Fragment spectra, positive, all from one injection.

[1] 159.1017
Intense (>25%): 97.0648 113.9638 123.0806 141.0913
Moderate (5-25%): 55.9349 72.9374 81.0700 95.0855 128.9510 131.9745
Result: Ion C8H15O3+, likely [M+H]+ of C8H14O3; structure open. Some main peaks are unassigned, so the spectrum may be mixed. It comes off at 1.5 min.

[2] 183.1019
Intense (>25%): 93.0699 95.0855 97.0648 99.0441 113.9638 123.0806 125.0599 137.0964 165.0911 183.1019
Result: Ion C10H15O3+, likely [M+H]+ of C10H14O3; structure open. It comes off at 1.7 min.
Peak assignments: m/z 183.1019 precursor; m/z 165.0911 C10H13O2+ loss of H2O; m/z 137.0964 C9H13O+ loss of CH2O2; m/z 125.0599 C7H9O2+ loss of C3H6O; m/z 123.0806 C8H11O+ loss of C2H4O2; m/z 99.0441 C5H7O2+ loss of C5H8O; m/z 97.0648 C6H9O+ loss of C4H6O2; m/z 95.0855 C7H11+ loss of C3H4O3; m/z 93.0699 C7H9+ loss of C3H6O3

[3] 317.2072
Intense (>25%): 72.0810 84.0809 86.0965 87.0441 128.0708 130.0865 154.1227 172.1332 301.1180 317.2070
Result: Ion C15H29N2O5+, likely [M+H]+ of C15H28N2O5; structure open. It comes off at 1.4 min.
Peak assignments: m/z 317.2070 precursor; m/z 172.1332 C9H18NO2+; m/z 154.1227 C9H16NO+; m/z 130.0865 C6H12NO2+; m/z 128.0708 C6H10NO2+; m/z 87.0441 C4H7O2+; m/z 86.0965 C5H12N+; m/z 84.0809 C5H10N+; m/z 72.0810 C4H10N+

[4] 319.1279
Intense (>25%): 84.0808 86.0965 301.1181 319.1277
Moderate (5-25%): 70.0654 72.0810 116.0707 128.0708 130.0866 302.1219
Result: Best ion formula, uncertain: C16H19N2O5+. A better scan would help confirm this. It comes off at 1.5 min.
Structure candidates for C16H18N2O5 [M+H]+, most likely first: OCc1cc2c([nH]c3ccccc32)c(C(O)C(O)C(O)CO)n1 0.07; 1-(1H-perimidin-2-yl)pentane-1,2,3,4,5-pentol, OCC(O)C(O)C(O)C(O)C1=Nc2cccc3cccc(c23)N1 0.03; not listed 0.90
Peak assignments: m/z 319.1277 precursor; m/z 301.1181 C16H17N2O4+ loss of H2O; m/z 130.0866 C6H12NO2+; m/z 128.0708 C6H10NO2+; m/z 116.0707 C5H10NO2+; m/z 86.0965 C5H12N+; m/z 84.0808 C5H10N+; m/z 72.0810 C4H10N+; m/z 70.0654 C4H8N+

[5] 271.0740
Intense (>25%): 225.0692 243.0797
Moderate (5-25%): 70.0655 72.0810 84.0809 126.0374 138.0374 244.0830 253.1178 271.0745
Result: Best ion formula, uncertain: C11H15N2O4S+. It comes off at 1.6 min.
Peak assignments: m/z 271.0745 precursor; m/z 243.0797 C10H15N2O3S+ loss of CO; m/z 225.0692 C10H13N2O2S+ loss of CH2O2; m/z 138.0374 C7H8NS+; m/z 126.0374 C6H8NS+; m/z 84.0809 C5H10N+; m/z 72.0810 C4H10N+; m/z 70.0655 C4H8N+

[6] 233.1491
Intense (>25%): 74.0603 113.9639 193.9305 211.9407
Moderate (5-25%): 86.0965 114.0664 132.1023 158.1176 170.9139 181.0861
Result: Ion C10H21N2O4+, likely [M+H]+ of C10H20N2O4; structure open. Some main peaks are unassigned, so the spectrum may be mixed. It comes off at 1.5 min.

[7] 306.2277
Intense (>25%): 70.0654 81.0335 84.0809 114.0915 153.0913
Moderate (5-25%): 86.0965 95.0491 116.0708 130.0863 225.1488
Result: Best ion formula, uncertain: C15H32NO5+. A better scan would help confirm this. It comes off at 1.5 min.
Peak assignments: m/z 225.1488 C13H21O3+ loss of C2H11NO2; m/z 153.0913 C9H13O2+; m/z 95.0491 C6H7O+; m/z 81.0335 C5H5O+

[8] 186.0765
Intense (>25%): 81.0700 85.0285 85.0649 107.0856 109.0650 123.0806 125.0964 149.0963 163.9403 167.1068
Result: Best ion formula, uncertain: C8H12NO4+. A better scan would help confirm this. It comes off at 1.4 min.
Peak assignments: m/z 109.0650 C7H9O+ loss of CH3NO3; m/z 85.0649 C5H9O+; m/z 85.0285 C4H5O2+; m/z 81.0700 C6H9+

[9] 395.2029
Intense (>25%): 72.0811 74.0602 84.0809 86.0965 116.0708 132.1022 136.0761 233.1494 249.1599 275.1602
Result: Best ion formula, uncertain: C16H31N2O9+. It comes off at 1.4 min.
Peak assignments: m/z 275.1602 C12H23N2O5+; m/z 249.1599 C14H21N2O2+; m/z 233.1494 C10H21N2O4+; m/z 136.0761 C8H10NO+; m/z 132.1022 C6H14NO2+; m/z 116.0708 C5H10NO2+; m/z 86.0965 C5H12N+; m/z 84.0809 C5H10N+; m/z 74.0602 C3H8NO+; m/z 72.0811 C4H10N+

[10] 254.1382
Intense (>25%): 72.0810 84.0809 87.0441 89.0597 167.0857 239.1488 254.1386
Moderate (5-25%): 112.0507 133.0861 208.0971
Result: Ion C13H20NO4+, likely [M+H]+ of C13H19NO4; structure open. It comes off at 1.5 min.
Peak assignments: m/z 254.1386 precursor; m/z 208.0971 C11H14NO3+ loss of C2H6O; m/z 133.0861 C6H13O3+; m/z 89.0597 C4H9O2+; m/z 87.0441 C4H7O2+; m/z 84.0809 C5H10N+; m/z 72.0810 C4H10N+

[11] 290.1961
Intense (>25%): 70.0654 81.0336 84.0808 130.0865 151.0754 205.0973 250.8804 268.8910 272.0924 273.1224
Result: Ion C14H28NO5+, likely [M+H]+ of C14H27NO5; structure open. A better scan would help confirm this. It comes off at 1.3 min.
Peak assignments: m/z 151.0754 C9H11O2+; m/z 130.0865 C6H12NO2+; m/z 84.0808 C5H10N+; m/z 81.0336 C5H5O+; m/z 70.0654 C4H8N+

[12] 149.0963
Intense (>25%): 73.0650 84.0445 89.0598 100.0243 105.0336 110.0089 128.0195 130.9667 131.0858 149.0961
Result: Composition C10H13O+; not identified further. Some main peaks are unassigned, so the spectrum may be mixed. It comes off at 1.5 min.

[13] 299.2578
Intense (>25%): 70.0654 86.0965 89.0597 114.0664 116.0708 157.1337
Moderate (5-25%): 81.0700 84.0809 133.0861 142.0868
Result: By mass alone: 133.0861 C6H13O3+, 89.0597 C4H9O2+, 86.0965 C5H12N+, 84.0809 C5H10N+, 81.0700 C6H9+, 70.0654 C4H8N+. Possible markers: 133.0861 (polyethylene glycol unit), 89.0597 (polyethylene glycol unit), 86.0965 (leucine or isoleucine immonium). Formula: undetermined. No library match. It comes off at 1.5 min.

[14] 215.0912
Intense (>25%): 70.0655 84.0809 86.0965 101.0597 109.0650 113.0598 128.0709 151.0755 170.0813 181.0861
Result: Losses from the precursor: CH2O2 + H2O to 151.0755. By mass alone: 170.0813 C8H12NO3+, 113.0598 C6H9O2+, 109.0650 C7H9O+, 101.0597 C5H9O2+, 84.0809 C5H10N+, 70.0655 C4H8N+. Possible markers: 84.0809 (lysine or pipecolate immonium), 70.0655 (proline immonium). Formula: undetermined. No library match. It comes off at 1.3 min.

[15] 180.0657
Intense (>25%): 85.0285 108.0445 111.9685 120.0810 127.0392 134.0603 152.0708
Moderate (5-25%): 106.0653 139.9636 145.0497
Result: Losses from the precursor: CO to 152.0708, CH2O2 to 134.0603, C2H2O3 to 106.0653. By mass alone: 152.0708 C8H10NO2+, 127.0392 C6H7O3+, 120.0810 C8H10N+, 108.0445 C6H6NO+, 106.0653 C7H8N+, 85.0285 C4H5O2+. Possible markers: 120.0810 (phenylalanine immonium). Formula: undetermined. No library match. It comes off at 1.5 min.

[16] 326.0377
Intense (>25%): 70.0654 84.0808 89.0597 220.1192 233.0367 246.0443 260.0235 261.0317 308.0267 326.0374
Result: Likely Urothion, CSc1c(C(O)CO)sc2nc3nc(N)[nH]c(=O)c3nc12 (C11H11N5O3S2, [M+H]+). Likely class: Pteridines and derivatives. It comes off at 1.5 min.
Structure candidates for C11H11N5O3S2 [M+H]+, most likely first: Urothion, CSc1c(C(O)CO)sc2nc3nc(N)[nH]c(=O)c3nc12 0.73; not listed 0.27
Peak assignments: m/z 326.0374 precursor; m/z 308.0267 C11H10N5O2S2+ loss of H2O; m/z 261.0317 C10H7N5O2S+•; m/z 260.0235 C10H6N5O2S+ loss of CH6OS; m/z 246.0443 C10H8N5OS+ loss of CH4O2S; m/z 233.0367 C9H7N5OS+•; m/z 70.0654 C4H8N+

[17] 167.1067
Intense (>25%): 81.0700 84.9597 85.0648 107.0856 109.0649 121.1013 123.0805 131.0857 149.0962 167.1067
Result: Losses from the precursor: H2O to 149.0962, 2 H2O to 131.0857, CH2O2 to 121.1013, C2H4O2 to 107.0856. By mass alone: 149.0962 C10H13O+, 123.0805 C8H11O+, 121.1013 C9H13+, 109.0649 C7H9O+, 107.0856 C8H11+, 85.0648 C5H9O+, 81.0700 C6H9+. Formula: undetermined. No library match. It comes off at 1.6 min.

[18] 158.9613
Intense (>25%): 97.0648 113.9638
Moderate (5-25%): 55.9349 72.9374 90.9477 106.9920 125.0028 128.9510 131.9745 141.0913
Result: Reads as inorganic or metal-containing ion. It comes off at 1.4 min.

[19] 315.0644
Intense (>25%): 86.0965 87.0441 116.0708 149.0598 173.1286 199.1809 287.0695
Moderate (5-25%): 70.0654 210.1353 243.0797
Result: Ion C12H15N2O6S+, likely [M+H]+ of C12H14N2O6S; structure open. It comes off at 1.7 min.
Peak assignments: m/z 287.0695 C11H15N2O5S+ loss of CO; m/z 243.0797 C10H15N2O3S+ loss of C2O3; m/z 149.0598 C9H9O2+; m/z 116.0708 C5H10NO2+; m/z 87.0441 C4H7O2+; m/z 70.0654 C4H8N+

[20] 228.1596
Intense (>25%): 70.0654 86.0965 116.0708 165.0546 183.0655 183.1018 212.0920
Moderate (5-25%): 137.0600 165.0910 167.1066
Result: Best ion formula, uncertain: C12H22NO3+. It comes off at 1.6 min.
Peak assignments: m/z 183.1018 C10H15O3+ loss of C2H7N; m/z 167.1066 C10H15O2+ loss of C2H7NO; m/z 165.0910 C10H13O2+ loss of C2H9NO; m/z 116.0708 C5H10NO2+; m/z 86.0965 C5H12N+; m/z 70.0654 C4H8N+

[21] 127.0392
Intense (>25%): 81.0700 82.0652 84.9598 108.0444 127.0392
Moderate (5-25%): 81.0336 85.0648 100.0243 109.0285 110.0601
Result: Best ion formula, uncertain: C6H7O3+. A better scan would help confirm this. It comes off at 1.5 min.

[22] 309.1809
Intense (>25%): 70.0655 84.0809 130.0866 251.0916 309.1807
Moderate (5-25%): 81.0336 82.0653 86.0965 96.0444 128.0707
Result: Best ion formula, uncertain: C16H25N2O4+. It comes off at 1.5 min.
Peak assignments: m/z 309.1807 precursor; m/z 130.0866 C6H12NO2+; m/z 128.0707 C6H10NO2+; m/z 96.0444 C5H6NO+; m/z 86.0965 C5H12N+; m/z 84.0809 C5H10N+; m/z 82.0653 C5H8N+; m/z 81.0336 C5H5O+; m/z 70.0655 C4H8N+

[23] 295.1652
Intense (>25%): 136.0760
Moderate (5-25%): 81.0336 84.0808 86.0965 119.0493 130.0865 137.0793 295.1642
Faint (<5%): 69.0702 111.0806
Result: [M+H]+ of C15H22N2O4; probably H-Tyr-Ile-OH, CCC(C)C(NC(=O)C(N)Cc1ccc(O)cc1)C(=O)O or a near isomer. It comes off at 1.6 min.
Structure candidates for C15H22N2O4 [M+H]+, most likely first: H-Tyr-Ile-OH, CCC(C)C(NC(=O)C(N)Cc1ccc(O)cc1)C(=O)O 0.16; H-Tyr-Leu-OH, CC(C)CC(NC(=O)C(N)Cc1ccc(O)cc1)C(=O)O 0.09; not listed 0.75
Peak assignments: m/z 295.1642 precursor; m/z 136.0760 C8H10NO+; m/z 130.0865 C6H12NO2+; m/z 119.0493 C8H7O+; m/z 111.0806 C7H11O+; m/z 86.0965 C5H12N+; m/z 84.0808 C5H10N+; m/z 81.0336 C5H5O+; m/z 69.0702 C5H9+

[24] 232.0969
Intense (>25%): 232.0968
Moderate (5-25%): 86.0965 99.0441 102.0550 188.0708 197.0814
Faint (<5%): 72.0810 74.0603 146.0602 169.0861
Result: Best ion formula, uncertain: C13H14NO3+. A better scan would help confirm this. It comes off at 1.6 min.
Peak assignments: m/z 232.0968 precursor; m/z 188.0708 C11H10NO2+ loss of C2H4O; m/z 146.0602 C9H8NO+ loss of C4H6O2; m/z 102.0550 C4H8NO2+; m/z 99.0441 C5H7O2+; m/z 74.0603 C3H8NO+

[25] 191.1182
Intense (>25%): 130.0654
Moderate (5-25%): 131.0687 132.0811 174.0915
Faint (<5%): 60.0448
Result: Likely Tryptophanol, NC(CO)Cc1c[nH]c2ccccc12 (C11H14N2O, [M+H]+). Likely class: Indoles and derivatives. It comes off at 1.3 min.
Structure candidates for C11H14N2O [M+H]+, most likely first: Tryptophanol, NC(CO)Cc1c[nH]c2ccccc12 0.72; not listed 0.28
Peak assignments: m/z 174.0915 C11H12NO+ loss of NH3; m/z 132.0811 C9H10N+ (*Cc1c[nH]c2ccccc12); m/z 130.0654 C9H8N+ indolylmethyl (quinolinium); m/z 60.0448 C2H6NO+

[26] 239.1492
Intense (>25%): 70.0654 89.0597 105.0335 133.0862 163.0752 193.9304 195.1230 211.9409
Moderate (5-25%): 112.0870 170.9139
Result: By mass alone: 133.0862 C6H13O3+, 112.0870 C5H10N3+, 89.0597 C4H9O2+, 70.0654 C4H8N+. Possible markers: 133.0862 (polyethylene glycol unit), 89.0597 (polyethylene glycol unit), 70.0654 (proline immonium). Formula: undetermined. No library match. It comes off at 1.7 min.

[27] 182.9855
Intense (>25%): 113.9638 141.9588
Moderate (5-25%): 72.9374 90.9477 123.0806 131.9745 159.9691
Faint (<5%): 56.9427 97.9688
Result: Reads as inorganic or metal-containing ion. It comes off at 1.4 min.

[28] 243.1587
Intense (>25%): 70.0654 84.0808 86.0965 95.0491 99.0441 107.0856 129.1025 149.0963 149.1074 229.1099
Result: By mass alone: 149.1074 C9H13N2+, 107.0856 C8H11+, 99.0441 C5H7O2+, 95.0491 C6H7O+, 86.0965 C5H12N+, 84.0808 C5H10N+, 70.0654 C4H8N+. Possible markers: 86.0965 (leucine or isoleucine immonium), 84.0808 (lysine or pipecolate immonium), 70.0654 (proline immonium). Formula: undetermined. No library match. It comes off at 1.6 min.

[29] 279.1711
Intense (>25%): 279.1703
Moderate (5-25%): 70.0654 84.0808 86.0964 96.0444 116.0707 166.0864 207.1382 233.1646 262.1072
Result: Best ion formula, uncertain: C15H23N2O3+. A better scan would help confirm this. It comes off at 1.7 min.
Structure candidates for C15H22N2O3 [M+H]+, most likely first: H-Ile-Phe, CCC(C)C(N)C(=O)NC(Cc1ccccc1)C(=O)O 0.10; H-Leu-Phe-OH, CC(C)CC(N)C(=O)NC(Cc1ccccc1)C(=O)O 0.05; not listed 0.85
Peak assignments: m/z 279.1703 precursor; m/z 233.1646 C14H21N2O+ loss of CH2O2; m/z 207.1382 C13H19O2+ loss of C2H4N2O; m/z 166.0864 C9H12NO2+; m/z 116.0707 C5H10NO2+; m/z 96.0444 C5H6NO+; m/z 86.0964 C5H12N+; m/z 84.0808 C5H10N+; m/z 70.0654 C4H8N+

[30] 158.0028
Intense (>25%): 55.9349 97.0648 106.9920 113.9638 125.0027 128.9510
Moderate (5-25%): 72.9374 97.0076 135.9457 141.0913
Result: Probably not a sample metabolite as such: iron adduct ion, FeC5H10O2+. It comes off at 1.6 min.

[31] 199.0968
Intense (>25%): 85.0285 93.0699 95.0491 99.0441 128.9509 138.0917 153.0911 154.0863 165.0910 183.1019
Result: Losses from the precursor: CH2O2 to 153.0911. By mass alone: 154.0863 C8H12NO2+, 138.0917 C8H12NO+, 99.0441 C5H7O2+, 95.0491 C6H7O+, 93.0699 C7H9+, 85.0285 C4H5O2+. Formula: undetermined. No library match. It comes off at 1.5 min.

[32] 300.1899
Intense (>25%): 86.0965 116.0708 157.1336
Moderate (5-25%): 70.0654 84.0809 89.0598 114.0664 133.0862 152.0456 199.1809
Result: By mass alone: 157.1336 C8H17N2O+, 133.0862 C6H13O3+, 116.0708 C5H10NO2+, 89.0598 C4H9O2+, 86.0965 C5H12N+, 84.0809 C5H10N+, 70.0654 C4H8N+. Possible markers: 89.0598 (polyethylene glycol unit), 86.0965 (leucine or isoleucine immonium), 84.0809 (lysine or pipecolate immonium). Formula: undetermined. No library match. It comes off at 1.4 min.

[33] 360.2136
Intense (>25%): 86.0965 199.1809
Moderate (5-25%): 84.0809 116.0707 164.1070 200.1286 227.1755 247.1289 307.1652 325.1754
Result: [M+H]+ of C16H29N3O6; a weak lead is Leu-Leu-Asp, CC(C)CC(N)C(=O)NC(CC(C)C)C(=O)NC(CC(=O)O)C(=O)O or something close to it. It comes off at 1.4 min.
Structure candidates for C16H29N3O6 [M+H]+, most likely first: Leu-Leu-Asp, CC(C)CC(N)C(=O)NC(CC(C)C)C(=O)NC(CC(=O)O)C(=O)O 0.30; Leu-Ile-Asp, CCC(C)C(NC(=O)C(N)CC(C)C)C(=O)NC(CC(=O)O)C(=O)O 0.07; Ile-Leu-Asp, CCC(C)C(N)C(=O)NC(CC(C)C)C(=O)NC(CC(=O)O)C(=O)O 0.05; Ile-Ile-Asp, CCC(C)C(N)C(=O)NC(C(=O)NC(CC(=O)O)C(=O)O)C(C)CC 0.05; not listed 0.53
Peak assignments: m/z 325.1754 C16H25N2O5+ loss of H2O + NH3; m/z 307.1652 C16H23N2O4+ loss of 2 H2O + NH3; m/z 247.1289 C10H19N2O5+; m/z 227.1755 C12H23N2O2+; m/z 200.1286 C10H18NO3+; m/z 199.1809 C11H23N2O+; m/z 164.1070 C10H14NO+; m/z 116.0707 C5H10NO2+; m/z 86.0965 C5H12N+; m/z 84.0809 C5H10N+

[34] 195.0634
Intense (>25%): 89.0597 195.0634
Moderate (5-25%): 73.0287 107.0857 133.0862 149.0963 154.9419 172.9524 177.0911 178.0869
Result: By mass alone: 89.0597 C4H9O2+, 73.0287 C3H5O2+. Possible markers: 89.0597 (polyethylene glycol unit). Formula: undetermined. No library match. It comes off at 1.4 min.

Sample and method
Organism: Homo sapiens
MS platform: Q Exactive
Study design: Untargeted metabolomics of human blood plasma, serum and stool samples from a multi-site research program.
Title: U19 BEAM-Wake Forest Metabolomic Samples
